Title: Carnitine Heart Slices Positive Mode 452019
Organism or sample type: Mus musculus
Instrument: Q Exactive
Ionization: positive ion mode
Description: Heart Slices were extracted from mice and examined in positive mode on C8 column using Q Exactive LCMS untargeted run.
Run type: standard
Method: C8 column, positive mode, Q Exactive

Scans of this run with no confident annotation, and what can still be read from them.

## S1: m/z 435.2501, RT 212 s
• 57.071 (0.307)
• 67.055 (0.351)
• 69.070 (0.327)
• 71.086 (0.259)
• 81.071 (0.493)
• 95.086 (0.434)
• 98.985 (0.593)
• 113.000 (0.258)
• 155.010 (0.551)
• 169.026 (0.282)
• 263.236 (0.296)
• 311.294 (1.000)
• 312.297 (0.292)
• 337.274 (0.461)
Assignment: The ion is C21H40O7P+. Class: Glycerophospholipids. This scan alone may not settle the call. Estimated probability 0.92.
Assigned peaks: m/z 337.274 C21H37O3+ loss of H3PO4 | m/z 263.236 C18H31O+ | m/z 169.026 C4H10O5P+ | m/z 155.010 C3H8O5P+ | m/z 113.000 CH6O4P+ | m/z 98.985 H4O4P+ | m/z 95.086 C7H11+ | m/z 81.071 C6H9+ | m/z 71.086 C5H11+ | m/z 69.070 C5H9+ | m/z 67.055 C5H7+ | m/z 57.071 C4H9+

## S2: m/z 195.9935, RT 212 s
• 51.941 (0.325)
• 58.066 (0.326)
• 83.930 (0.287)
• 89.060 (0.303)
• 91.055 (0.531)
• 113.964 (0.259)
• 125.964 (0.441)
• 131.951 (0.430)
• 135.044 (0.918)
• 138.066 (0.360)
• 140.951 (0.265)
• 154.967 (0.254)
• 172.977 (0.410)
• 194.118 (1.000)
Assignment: Reads as inorganic or metal-containing ion. Estimated probability 0.80.

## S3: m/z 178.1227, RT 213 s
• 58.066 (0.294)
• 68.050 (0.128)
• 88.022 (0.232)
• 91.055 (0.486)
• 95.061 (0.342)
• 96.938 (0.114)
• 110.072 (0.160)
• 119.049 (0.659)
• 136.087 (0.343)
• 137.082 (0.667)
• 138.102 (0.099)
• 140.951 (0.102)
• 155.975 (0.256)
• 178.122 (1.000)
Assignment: The ion is C11H16NO+.

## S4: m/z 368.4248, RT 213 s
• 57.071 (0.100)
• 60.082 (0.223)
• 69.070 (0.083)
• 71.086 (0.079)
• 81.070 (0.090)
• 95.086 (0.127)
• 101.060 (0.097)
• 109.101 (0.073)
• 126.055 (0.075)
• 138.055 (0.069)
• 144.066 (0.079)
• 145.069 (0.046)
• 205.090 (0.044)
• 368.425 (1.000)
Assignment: Best ion formula, uncertain: C25H54N+.

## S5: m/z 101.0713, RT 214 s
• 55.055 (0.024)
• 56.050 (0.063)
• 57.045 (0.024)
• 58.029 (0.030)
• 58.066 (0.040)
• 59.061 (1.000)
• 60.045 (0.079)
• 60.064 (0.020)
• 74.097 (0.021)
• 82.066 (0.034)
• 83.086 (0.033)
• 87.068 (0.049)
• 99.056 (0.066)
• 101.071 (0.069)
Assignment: C4H9N2O+; most likely C4H8N2O as [M+H]+. No structure assigned. Estimated probability 0.82.
Assigned peaks: m/z 101.071 C4H9N2O+ (precursor) | m/z 60.045 C2H6NO+ loss of C2H3N | m/z 59.061 C2H7N2+ loss of C2H2O | m/z 56.050 C3H6N+ loss of CH3NO

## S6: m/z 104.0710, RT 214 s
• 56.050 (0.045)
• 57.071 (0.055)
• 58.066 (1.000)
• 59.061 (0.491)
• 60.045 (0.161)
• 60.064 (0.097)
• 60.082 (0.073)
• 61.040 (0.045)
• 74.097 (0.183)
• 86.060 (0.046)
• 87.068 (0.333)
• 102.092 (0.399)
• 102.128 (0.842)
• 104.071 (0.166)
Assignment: Best ion formula, uncertain: C4H10NO2+.

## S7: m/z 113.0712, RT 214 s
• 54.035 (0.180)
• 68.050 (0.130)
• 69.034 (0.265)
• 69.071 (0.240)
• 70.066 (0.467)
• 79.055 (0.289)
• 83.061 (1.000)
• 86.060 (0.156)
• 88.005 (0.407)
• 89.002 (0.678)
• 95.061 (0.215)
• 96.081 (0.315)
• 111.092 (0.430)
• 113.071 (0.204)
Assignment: C5H9N2O+; most likely C5H8N2O as [M+H]+. No structure assigned.

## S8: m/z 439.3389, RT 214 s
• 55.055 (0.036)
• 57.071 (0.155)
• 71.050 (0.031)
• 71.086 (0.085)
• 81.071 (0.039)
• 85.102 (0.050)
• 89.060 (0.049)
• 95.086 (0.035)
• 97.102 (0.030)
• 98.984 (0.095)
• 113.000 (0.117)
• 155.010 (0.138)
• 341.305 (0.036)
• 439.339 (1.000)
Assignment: Low-mass fragments fit 95.086 C7H11+, 89.060 C4H9O2+, 85.102 C6H13+, 71.050 C4H7O+. Commonly read as 89.060 (polyethylene glycol unit), though other structures fit.

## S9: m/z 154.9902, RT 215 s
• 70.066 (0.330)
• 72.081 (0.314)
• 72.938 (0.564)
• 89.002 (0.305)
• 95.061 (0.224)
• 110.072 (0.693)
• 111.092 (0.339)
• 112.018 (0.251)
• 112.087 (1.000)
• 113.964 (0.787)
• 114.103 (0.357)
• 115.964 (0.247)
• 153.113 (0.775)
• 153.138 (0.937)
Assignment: Unknown.

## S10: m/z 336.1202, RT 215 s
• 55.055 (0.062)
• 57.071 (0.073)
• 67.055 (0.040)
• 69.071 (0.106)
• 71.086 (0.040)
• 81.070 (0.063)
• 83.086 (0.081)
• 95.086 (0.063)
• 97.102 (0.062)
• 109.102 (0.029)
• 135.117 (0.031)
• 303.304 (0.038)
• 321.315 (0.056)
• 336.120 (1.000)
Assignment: Likely Coumarin 314, CCOC(=O)c1cc2cc3c4c(c2oc1=O)CCCN4CCC3 (C18H19NO4, [M+Na]+). Another ion of the same compound would help confirm this. Estimated probability 0.71.
Assigned peaks: m/z 336.120 C18H19NNaO4+ (precursor) | m/z 135.117 C10H15+ | m/z 109.102 C8H13+ | m/z 97.102 C7H13+ | m/z 95.086 C7H11+ | m/z 83.086 C6H11+ | m/z 81.070 C6H9+ | m/z 71.086 C5H11+ | m/z 69.071 C5H9+ | m/z 67.055 C5H7+ | m/z 57.071 C4H9+ | m/z 55.055 C4H7+

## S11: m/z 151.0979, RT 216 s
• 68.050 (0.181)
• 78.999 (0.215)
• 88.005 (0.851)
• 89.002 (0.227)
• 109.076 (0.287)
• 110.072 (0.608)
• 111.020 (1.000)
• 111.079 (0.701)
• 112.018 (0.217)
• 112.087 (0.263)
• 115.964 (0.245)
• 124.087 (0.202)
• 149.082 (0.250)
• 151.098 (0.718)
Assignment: The ion is C7H11N4+. Estimated probability 0.91.
Assigned peaks: m/z 151.098 C7H11N4+ (precursor) | m/z 124.087 C6H10N3+ loss of HCN | m/z 112.087 C5H10N3+ loss of C2HN | m/z 110.072 C5H8N3+ loss of C2H3N | m/z 109.076 C6H9N2+ loss of CH2N2 | m/z 68.050 C4H6N+ loss of C3H5N3

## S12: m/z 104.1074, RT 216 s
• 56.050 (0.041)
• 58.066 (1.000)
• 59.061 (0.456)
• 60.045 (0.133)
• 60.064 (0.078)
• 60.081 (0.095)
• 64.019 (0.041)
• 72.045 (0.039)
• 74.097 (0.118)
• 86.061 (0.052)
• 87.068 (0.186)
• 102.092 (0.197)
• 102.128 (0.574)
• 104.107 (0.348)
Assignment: Best ion formula, uncertain: C5H14NO+.

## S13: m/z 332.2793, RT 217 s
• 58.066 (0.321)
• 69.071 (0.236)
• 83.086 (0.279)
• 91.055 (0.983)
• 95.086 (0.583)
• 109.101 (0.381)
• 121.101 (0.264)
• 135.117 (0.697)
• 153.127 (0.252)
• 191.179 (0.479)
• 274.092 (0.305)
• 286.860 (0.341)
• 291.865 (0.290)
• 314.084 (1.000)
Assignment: The ion is C18H38NO4+. Estimated probability 0.91.
Assigned peaks: m/z 153.127 C10H17O+ | m/z 135.117 C10H15+ | m/z 121.101 C9H13+ | m/z 109.101 C8H13+ | m/z 95.086 C7H11+ | m/z 91.055 C7H7+ | m/z 83.086 C6H11+ | m/z 69.071 C5H9+

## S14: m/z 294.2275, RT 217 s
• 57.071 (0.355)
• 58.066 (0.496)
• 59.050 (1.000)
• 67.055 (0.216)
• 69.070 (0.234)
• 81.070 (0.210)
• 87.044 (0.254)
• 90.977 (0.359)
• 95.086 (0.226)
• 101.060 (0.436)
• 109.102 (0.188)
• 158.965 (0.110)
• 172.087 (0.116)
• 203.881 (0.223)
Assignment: Best ion formula, uncertain: C14H32NO5+. This scan alone may not settle the call. Estimated probability 0.86.
Assigned peaks: m/z 109.102 C8H13+ | m/z 101.060 C5H9O2+ | m/z 95.086 C7H11+ | m/z 87.044 C4H7O2+ | m/z 81.070 C6H9+ | m/z 69.070 C5H9+ | m/z 67.055 C5H7+ | m/z 59.050 C3H7O+ | m/z 57.071 C4H9+

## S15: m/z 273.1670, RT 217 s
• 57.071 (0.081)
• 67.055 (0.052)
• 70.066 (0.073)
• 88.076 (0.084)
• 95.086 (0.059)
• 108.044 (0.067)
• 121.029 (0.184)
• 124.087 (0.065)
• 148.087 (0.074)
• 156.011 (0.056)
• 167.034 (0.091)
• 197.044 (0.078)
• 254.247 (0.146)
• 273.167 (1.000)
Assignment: Low-mass fragments fit 148.087 C8H10N3+, 124.087 C6H10N3+, 108.044 C6H6NO+, 95.086 C7H11+, 70.066 C4H8N+. Commonly read as 70.066 (proline immonium), though other structures fit.
